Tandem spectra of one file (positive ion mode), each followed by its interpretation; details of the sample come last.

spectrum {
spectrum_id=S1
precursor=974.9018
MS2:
974.907,570 <C62H120NO6+ precursor>
703.656,57 <C46H87O4+>
702.687,67
702.638,321 <C45H84NO4+>
701.640,552 <C46H85O4+>
701.611,304
687.623,39
678.654,320
677.639,1000
676.633,264
675.627,567 <C44H83O4+>
674.583,68
673.617,202 <C44H81O4+>
604.531,281
603.527,639
577.493,37
576.504,365
575.516,281
575.495,431
439.422,41
263.236,96 <C18H31O+>
245.234,48
}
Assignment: Ion formula C62H120NO6+; adduct and structure open. Class: Glycerolipids. RT 11.1 min. Collision energy 20.

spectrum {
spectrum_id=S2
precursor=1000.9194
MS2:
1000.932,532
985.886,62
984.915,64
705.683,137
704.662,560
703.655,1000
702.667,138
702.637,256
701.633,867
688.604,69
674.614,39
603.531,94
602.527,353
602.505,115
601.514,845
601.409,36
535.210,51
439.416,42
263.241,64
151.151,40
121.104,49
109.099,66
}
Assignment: Tentative composition C64H122NO6+. A better scan would help confirm this. RT 11.1 min. Collision energy 20.

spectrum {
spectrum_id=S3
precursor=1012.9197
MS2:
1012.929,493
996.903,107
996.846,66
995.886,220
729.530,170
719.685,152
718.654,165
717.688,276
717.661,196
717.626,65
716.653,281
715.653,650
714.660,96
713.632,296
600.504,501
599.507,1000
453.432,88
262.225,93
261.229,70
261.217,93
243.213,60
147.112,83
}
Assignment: Ion formula C65H122NO6+; adduct and structure open. RT 11.1 min. Collision energy 20.

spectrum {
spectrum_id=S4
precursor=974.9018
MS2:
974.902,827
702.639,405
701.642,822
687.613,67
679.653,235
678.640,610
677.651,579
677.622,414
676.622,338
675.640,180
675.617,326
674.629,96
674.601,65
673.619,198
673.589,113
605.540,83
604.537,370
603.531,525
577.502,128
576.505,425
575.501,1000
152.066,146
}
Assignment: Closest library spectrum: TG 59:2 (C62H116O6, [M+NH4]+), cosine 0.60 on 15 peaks; too weak to name it. RT 11.1 min. Collision energy 20.

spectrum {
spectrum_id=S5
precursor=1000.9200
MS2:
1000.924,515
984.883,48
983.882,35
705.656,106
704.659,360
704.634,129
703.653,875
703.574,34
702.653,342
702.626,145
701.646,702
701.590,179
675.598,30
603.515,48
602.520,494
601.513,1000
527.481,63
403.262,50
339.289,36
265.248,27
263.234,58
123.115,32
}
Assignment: Ion formula C64H122NO6+; adduct and structure open. A better scan would help confirm this. RT 11.1 min. Collision energy 20.

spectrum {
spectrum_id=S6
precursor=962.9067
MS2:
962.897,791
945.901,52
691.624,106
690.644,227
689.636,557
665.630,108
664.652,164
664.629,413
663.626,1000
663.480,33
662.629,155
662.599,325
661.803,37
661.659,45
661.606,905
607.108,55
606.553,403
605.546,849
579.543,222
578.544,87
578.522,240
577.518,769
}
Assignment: Ion formula C61H120NO6+; adduct and structure open. A better scan would help confirm this. RT 11.1 min. Collision energy 20.

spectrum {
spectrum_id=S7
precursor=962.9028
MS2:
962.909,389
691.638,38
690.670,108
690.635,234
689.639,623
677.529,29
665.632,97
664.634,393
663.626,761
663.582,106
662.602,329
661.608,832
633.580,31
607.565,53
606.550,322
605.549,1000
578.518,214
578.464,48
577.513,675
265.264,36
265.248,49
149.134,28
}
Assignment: Ion formula C61H120NO6+; adduct and structure open. A better scan would help confirm this. RT 11.1 min. Collision energy 20.

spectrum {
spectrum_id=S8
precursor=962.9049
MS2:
962.909,414 <C61H120NO6+ precursor>
691.654,62
690.648,318
689.644,634 <C45H85O4+>
666.363,55
665.641,36
665.612,34
664.627,489
663.621,1000
662.614,275
661.612,599 <C43H81O4+>
606.554,234
605.543,620
579.527,57
578.524,281
577.516,610 <C37H69O4+>
265.252,51 <C18H33O+>
123.127,27
109.100,33
}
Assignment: Ion formula C61H120NO6+; adduct and structure open. Class: Glycerolipids. RT 11.1 min. Collision energy 20.

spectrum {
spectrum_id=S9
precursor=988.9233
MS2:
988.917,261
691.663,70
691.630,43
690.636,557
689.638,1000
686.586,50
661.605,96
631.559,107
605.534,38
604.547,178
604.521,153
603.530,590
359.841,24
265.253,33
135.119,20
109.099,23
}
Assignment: Ion formula C63H122NO6+; adduct and structure open. A better scan would help confirm this. RT 11.1 min. Collision energy 20.

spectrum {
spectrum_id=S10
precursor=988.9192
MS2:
988.917,257 <C63H122NO6+ precursor>
691.648,89
690.640,483
689.639,1000
689.534,22
661.613,24
631.588,32
631.559,29
605.531,35
604.531,303 <C38H70NO4+>
603.534,615 <C39H71O4+>
267.249,31
265.251,50 <C18H33O+>
}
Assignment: Ion formula C63H122NO6+; adduct and structure open. Class: Glycerolipids. RT 11.2 min. Collision energy 20.

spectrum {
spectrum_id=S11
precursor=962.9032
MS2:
962.908,479 <C61H120NO6+ precursor>
691.640,107
690.664,158
690.637,337 <C44H84NO4+>
689.640,886 <C45H85O4+>
665.627,116
664.625,501 <C42H82NO4+>
663.623,925
662.612,273 <C42H80NO4+>
661.612,483 <C43H81O4+>
607.564,37
606.551,256
605.547,491 <C39H73O4+>
579.537,95 <C37H71O4+>
578.517,351
577.514,1000
577.429,48
265.257,50
265.241,22
135.116,21
111.116,23
109.101,57 <C8H13+>
}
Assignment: Ion formula C61H120NO6+; adduct and structure open. Class: Glycerolipids. RT 11.2 min. Collision energy 20.

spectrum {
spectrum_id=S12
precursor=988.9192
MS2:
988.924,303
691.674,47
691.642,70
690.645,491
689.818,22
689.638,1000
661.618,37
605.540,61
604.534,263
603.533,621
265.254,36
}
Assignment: Ion formula C63H122NO6+; adduct and structure open. A better scan would help confirm this. RT 11.2 min. Collision energy 20.

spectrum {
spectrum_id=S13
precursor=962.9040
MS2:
962.903,449 <C61H120NO6+ precursor>
946.646,26
691.655,99
690.640,399
689.639,837
665.647,62 <C43H85O4+>
665.616,53
664.628,448 <C42H82NO4+>
663.620,958
662.612,201 <C42H80NO4+>
661.612,363 <C43H81O4+>
614.864,24
607.558,31
606.548,222 <C38H72NO4+>
605.548,433 <C39H73O4+>
581.191,27
579.521,68
578.519,399
577.515,1000
265.253,50 <C18H33O+>
239.241,28
109.100,31
}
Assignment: Ion formula C61H120NO6+; adduct and structure open. Class: Glycerolipids. RT 11.2 min. Collision energy 20.

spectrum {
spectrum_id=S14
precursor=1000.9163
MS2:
1000.910,320
984.906,24
983.902,55 <C64H119O6+>
705.664,203
705.622,183 <C44H83NO5+•>
704.656,335
703.943,25
703.653,1000
702.664,147 <C42H88NO6+>
702.632,175
701.644,650 <C46H85O4+>
701.594,67
603.534,26
603.500,48 <C38H67O5+>
602.524,292
601.518,680 <C39H69O4+>
544.886,30
265.260,23
265.244,44
264.247,23
263.236,62 <C18H31O+>
137.129,51
}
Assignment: Ion formula C64H122NO6+; adduct and structure open. Class: Glycerolipids. RT 11.2 min. Collision energy 20.

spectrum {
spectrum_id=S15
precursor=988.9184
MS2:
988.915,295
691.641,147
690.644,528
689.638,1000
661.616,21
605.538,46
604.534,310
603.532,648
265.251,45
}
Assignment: Ion formula C63H122NO6+; adduct and structure open. A better scan would help confirm this. RT 11.2 min. Collision energy 20.

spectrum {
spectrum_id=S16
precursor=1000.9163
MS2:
1000.923,478 <C64H122NO6+ precursor>
984.904,82
705.686,55
705.655,97
704.652,365
703.651,973 <C45H85NO4+•>
702.678,117 <C46H88NO3+>
702.645,286
701.652,698
701.620,405
701.543,49
603.534,91 <C39H71O4+>
602.527,338
602.505,121
601.521,1000 <C39H69O4+>
601.502,362
339.299,23
265.252,35
193.157,28
165.161,170
135.122,25
111.119,36
}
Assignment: Tentative composition C64H122NO6+. A better scan would help confirm this. RT 11.2 min. Collision energy 20.

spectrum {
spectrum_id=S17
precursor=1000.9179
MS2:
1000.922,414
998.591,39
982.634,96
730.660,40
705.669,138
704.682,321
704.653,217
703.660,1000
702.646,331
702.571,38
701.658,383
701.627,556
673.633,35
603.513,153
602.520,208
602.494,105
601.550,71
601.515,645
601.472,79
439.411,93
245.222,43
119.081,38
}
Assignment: Tentative composition C64H122NO6+. A better scan would help confirm this. RT 11.2 min. Collision energy 20.

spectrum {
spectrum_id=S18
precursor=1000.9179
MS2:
1000.907,434
984.929,43
983.901,91 <C64H119O6+>
705.664,88
705.636,47 <C45H85O5+>
704.665,349
704.629,78
703.656,731 <C46H87O4+>
702.644,430
701.639,1000
699.624,56 <C46H83O4+>
603.543,89
603.516,56
602.531,135
602.503,189
601.536,400
601.508,472 <C38H67NO4+•>
601.391,41
339.279,74
265.251,133 <C18H33O+>
179.165,65
163.154,40
}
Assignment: Tentative composition C64H122NO6+. RT 11.2 min. Collision energy 20.

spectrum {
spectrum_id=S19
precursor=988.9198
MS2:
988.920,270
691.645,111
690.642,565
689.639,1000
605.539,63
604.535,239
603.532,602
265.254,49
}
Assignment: Ion formula C63H122NO6+; adduct and structure open. RT 11.2 min. Collision energy 20.

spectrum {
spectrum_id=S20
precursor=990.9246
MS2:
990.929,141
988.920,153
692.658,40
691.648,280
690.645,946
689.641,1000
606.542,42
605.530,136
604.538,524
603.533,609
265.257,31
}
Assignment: Ion formula C63H122NO6+; adduct and structure open. The selected precursor is its M+2 isotope peak. RT 11.2 min. Collision energy 20.

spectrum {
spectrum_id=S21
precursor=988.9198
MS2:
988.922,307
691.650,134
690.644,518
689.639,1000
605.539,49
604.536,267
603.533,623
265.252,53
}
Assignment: Ion formula C63H122NO6+; adduct and structure open. RT 11.2 min. Collision energy 20.

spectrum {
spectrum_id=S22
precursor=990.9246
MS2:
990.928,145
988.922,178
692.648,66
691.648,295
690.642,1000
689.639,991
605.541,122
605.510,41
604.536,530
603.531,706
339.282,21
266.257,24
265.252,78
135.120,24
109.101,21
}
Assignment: Ion formula C63H122NO6+; adduct and structure open. The selected precursor is its M+2 isotope peak. RT 11.2 min. Collision energy 20.

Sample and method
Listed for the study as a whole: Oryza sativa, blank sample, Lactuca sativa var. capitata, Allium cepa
Mass spectrometer: Waters Xevo G2 Q-Tof
Sample metadata: cultivar: Enrei; tissue: seed; organism: Glycine max
Project: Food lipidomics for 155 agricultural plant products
